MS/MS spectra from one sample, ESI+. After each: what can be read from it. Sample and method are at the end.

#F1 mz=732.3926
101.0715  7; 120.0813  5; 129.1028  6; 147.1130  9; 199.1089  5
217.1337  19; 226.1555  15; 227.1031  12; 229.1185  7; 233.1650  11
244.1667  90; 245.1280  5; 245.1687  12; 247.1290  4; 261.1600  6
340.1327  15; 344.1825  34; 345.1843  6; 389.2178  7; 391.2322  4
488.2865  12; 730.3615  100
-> Ion C35H54N7O10+, likely [M+H]+ of C35H53N7O10; structure open. This scan alone may not settle the call. RT = 3.4 min.
Peak assignments: m/z 101.0715 C4H9N2O+; m/z 120.0813 C8H10N+; m/z 129.1028 C6H13N2O+; m/z 147.1130 C6H15N2O2+; m/z 199.1089 C9H15N2O3+; m/z 217.1337 C13H17N2O+; m/z 226.1555 C11H20N3O2+; m/z 233.1650 C14H21N2O+; m/z 244.1667 C11H22N3O3+; m/z 245.1280 C14H17N2O2+; m/z 261.1600 C15H21N2O2+

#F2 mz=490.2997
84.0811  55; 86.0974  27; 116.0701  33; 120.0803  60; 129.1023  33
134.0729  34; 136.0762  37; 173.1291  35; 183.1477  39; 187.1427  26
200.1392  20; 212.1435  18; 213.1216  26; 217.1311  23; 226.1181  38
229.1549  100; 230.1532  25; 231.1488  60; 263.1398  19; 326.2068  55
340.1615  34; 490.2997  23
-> By mass alone: 116.0701 C5H10NO2+, 86.0974 C5H12N+, 84.0811 C5H10N+. Commonly read as 86.0974 (leucine or isoleucine immonium), 84.0811 (lysine or pipecolate immonium), though other structures fit. RT = 3.8 min

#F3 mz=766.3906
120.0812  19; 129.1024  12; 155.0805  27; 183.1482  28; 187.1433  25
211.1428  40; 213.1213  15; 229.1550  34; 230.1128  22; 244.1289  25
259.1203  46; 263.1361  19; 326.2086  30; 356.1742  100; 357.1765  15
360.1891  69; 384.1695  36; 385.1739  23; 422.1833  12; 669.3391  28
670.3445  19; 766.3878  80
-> Unassigned. RT = 4.5 min

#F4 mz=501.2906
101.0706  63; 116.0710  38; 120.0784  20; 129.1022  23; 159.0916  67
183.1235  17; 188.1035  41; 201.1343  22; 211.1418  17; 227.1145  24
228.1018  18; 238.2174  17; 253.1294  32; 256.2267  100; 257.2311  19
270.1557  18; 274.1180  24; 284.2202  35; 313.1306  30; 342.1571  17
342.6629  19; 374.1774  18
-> By mass alone: 116.0710 C5H10NO2+, 101.0706 C4H9N2O+. Ranked ion formulas (unconfirmed): C23H41N4O8+, score 0.21; C27H41N4O3S+, score 0.12. RT = 4.5 min

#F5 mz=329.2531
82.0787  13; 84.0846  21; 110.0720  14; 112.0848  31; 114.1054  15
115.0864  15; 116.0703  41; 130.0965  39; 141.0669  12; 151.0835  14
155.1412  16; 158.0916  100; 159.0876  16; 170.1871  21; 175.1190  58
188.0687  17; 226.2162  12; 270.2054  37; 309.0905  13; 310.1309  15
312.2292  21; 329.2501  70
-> Precursor loses NH3 to 312.2292. Ranked ion formulas (unconfirmed): C16H33N4O3+, score 0.61. The first would be C16H32N4O3 as [M+H]+. If C16H33N4O3+: peaks explained: 312.2292 C16H30N3O3+, 270.2054 C15H28NO3+, 226.2162 C14H28NO+, 175.1190 C6H15N4O2+, 159.0876 C5H11N4O2+, 158.0916 C6H12N3O2+, 141.0669 C6H9N2O2+, 130.0965 C5H12N3O+, 116.0703 C5H10NO2+, 115.0864 C5H11N2O+, 110.0720 C5H8N3+. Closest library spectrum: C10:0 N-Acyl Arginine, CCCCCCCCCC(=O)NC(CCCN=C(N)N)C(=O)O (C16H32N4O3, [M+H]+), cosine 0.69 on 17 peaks; too weak to name it. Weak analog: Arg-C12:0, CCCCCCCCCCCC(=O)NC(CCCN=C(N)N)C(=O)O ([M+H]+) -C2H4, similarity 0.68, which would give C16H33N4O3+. RT = 4.6 min

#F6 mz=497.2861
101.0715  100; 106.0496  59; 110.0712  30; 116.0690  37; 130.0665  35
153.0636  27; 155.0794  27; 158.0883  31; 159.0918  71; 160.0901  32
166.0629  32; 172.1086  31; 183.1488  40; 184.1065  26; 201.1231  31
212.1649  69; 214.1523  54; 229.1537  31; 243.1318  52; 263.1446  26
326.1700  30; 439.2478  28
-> By mass alone: 116.0690 C5H10NO2+, 106.0496 C3H8NO3+, 101.0715 C4H9N2O+. RT = 4.7 min

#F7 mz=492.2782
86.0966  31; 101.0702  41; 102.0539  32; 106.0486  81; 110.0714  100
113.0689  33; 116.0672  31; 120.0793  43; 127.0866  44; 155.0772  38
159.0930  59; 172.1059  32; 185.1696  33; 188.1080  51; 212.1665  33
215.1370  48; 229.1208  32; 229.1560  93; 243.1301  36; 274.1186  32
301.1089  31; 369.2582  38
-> Best ion formula, uncertain: C22H39N5NaO6+. The call may need more than this one scan. RT = 4.7 min.
Peak assignments: m/z 86.0966 C5H12N+; m/z 101.0702 C4H9N2O+; m/z 102.0539 C4H8NO2+; m/z 110.0714 C5H8N3+; m/z 113.0689 C3H10N2NaO+; m/z 127.0866 C6H11N2O+; m/z 159.0930 C10H11N2+; m/z 172.1059 C5H15N3NaO2+; m/z 188.1080 C12H14NO+; m/z 212.1665 C12H22NO2+; m/z 274.1186 C12H17N3NaO3+; m/z 301.1089 C9H18N4NaO6+ (loss of C13H21N)

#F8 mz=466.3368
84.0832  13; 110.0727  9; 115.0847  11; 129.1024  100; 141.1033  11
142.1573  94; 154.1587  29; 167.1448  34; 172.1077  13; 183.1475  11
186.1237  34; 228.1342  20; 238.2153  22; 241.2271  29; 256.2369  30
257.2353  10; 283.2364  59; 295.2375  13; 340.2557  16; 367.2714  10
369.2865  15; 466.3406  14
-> By mass alone: 154.1587 C10H20N+, 142.1573 C9H20N+. RT = 4.8 min

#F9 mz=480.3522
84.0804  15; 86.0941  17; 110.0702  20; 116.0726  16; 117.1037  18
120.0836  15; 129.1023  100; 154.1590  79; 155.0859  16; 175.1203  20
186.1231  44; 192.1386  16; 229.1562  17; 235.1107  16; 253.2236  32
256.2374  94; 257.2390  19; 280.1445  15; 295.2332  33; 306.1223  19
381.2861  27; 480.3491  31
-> By mass alone: 154.1590 C10H20N+, 117.1037 C5H13N2O+, 116.0726 C5H10NO2+, 84.0804 C5H10N+. Commonly read as 84.0804 (lysine or pipecolate immonium), though other structures fit. RT = 4.8 min

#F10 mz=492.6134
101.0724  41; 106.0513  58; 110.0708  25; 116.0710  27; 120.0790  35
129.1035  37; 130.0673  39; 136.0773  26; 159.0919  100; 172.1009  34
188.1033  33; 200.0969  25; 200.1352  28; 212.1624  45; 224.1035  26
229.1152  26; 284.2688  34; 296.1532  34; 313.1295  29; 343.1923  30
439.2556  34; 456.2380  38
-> By mass alone: 116.0710 C5H10NO2+, 101.0724 C4H9N2O+. RT = 4.9 min

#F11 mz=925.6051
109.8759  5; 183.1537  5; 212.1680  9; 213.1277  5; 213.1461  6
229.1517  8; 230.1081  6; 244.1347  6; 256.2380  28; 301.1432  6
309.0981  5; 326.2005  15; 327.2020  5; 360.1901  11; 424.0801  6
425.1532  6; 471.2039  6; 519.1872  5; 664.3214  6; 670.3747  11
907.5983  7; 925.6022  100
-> Precursor loses H2O to 907.5983. RT = 4.9 min

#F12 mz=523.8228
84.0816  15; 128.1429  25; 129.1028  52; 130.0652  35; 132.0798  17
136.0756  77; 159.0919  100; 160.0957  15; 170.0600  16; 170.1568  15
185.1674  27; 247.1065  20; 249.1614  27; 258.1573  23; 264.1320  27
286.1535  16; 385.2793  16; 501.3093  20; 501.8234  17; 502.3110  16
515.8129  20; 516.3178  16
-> By mass alone: 128.1429 C8H18N+, 84.0816 C5H10N+. RT = 4.9 min

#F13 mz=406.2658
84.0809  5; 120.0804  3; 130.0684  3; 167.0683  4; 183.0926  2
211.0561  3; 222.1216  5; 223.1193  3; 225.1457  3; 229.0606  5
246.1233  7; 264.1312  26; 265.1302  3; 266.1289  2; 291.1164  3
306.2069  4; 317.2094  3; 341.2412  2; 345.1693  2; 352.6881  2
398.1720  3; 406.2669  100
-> By mass alone: 84.0809 C5H10N+. Commonly read as 84.0809 (lysine or pipecolate immonium), though other structures fit. RT = 5.2 min

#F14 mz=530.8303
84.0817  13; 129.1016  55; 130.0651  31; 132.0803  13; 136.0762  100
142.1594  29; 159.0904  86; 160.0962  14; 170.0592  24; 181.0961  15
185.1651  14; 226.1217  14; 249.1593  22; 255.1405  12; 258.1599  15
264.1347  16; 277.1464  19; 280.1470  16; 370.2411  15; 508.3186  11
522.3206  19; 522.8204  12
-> By mass alone: 142.1594 C9H20N+, 84.0817 C5H10N+. RT = 5.2 min

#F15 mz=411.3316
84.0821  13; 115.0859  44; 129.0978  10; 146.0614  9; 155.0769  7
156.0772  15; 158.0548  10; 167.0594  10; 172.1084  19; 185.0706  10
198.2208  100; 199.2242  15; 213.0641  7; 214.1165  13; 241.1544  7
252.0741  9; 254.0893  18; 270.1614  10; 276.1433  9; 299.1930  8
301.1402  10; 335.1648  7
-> By mass alone: 115.0859 C5H11N2O+, 84.0821 C5H10N+. Ranked ion formulas (unconfirmed): C22H43N4O3+, score 0.12. RT = 5.2 min

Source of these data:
Source given for the study: environmental samples
MS platform: maXis
Preparation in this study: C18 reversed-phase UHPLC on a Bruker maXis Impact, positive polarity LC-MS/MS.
Setting: cave
Material: bacterial isolate
Study: Cave Bacteria Metabolic Profiling
